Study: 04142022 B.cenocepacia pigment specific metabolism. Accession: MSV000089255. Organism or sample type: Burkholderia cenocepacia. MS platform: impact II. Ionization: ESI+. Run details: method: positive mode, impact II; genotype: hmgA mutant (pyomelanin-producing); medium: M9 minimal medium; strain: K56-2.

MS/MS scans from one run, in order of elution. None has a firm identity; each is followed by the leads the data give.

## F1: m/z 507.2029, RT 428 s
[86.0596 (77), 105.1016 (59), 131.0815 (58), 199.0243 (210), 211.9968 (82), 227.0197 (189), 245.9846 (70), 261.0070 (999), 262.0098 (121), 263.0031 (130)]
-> Low-mass fragments fit 105.1016 C4H13N2O+, 86.0596 C4H8NO+. Formula: undetermined. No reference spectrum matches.

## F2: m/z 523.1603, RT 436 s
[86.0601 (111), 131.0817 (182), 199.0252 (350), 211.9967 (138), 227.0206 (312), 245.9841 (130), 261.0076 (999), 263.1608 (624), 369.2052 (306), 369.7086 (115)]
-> Low-mass fragments fit 86.0601 C4H8NO+. Formula: undetermined. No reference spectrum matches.

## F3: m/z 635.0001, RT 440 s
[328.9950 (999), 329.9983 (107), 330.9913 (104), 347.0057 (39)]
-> Ranked ion formulas (unconfirmed): C21H15O23+ (score 0.22, explains 94%). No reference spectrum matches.

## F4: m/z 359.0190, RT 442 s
[207.9890 (98) <C9H6NOS2+>, 208.9962 (202), 210.0033 (125) <C9H8NOS2+>, 211.0123 (451), 223.0120 (793), 240.9688 (241), 255.9919 (999) <C10H10NOS3+>, 256.9955 (130), 283.9869 (180) <C11H10NO2S3+ (loss of C2H5NO2)>, 359.0189 (687) <C13H15N2O4S3+ (precursor)>]
-> Ion C13H15N2O4S3+, likely [M+H]+ of C13H14N2O4S3; structure open. Confidence 0.82.

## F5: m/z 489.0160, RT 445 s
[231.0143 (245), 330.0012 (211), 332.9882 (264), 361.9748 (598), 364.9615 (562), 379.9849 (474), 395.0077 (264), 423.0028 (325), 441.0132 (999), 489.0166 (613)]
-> Losses from the precursor: CH4S to 441.0132. Formula: undetermined. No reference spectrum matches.

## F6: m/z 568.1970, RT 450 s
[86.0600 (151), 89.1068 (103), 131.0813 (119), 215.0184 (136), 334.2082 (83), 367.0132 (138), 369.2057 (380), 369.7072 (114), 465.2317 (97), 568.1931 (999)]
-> Low-mass fragments fit 89.1068 C4H13N2+, 86.0600 C4H8NO+. Formula: undetermined. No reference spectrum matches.

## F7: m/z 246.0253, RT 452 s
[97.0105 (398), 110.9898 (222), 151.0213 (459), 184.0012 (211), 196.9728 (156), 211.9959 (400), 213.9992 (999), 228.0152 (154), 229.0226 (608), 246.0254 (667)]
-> Losses from the precursor: H2O to 228.0152, CH4O to 213.9992. Ranked ion formulas (unconfirmed): C9H12NO3S2+ (score 0.32, explains 83%). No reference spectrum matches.

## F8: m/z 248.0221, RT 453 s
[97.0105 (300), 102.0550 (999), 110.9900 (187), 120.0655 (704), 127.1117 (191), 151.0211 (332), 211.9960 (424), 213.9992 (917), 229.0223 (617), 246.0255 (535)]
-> Low-mass fragments fit 102.0550 C4H8NO2+. Formula: undetermined. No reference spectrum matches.
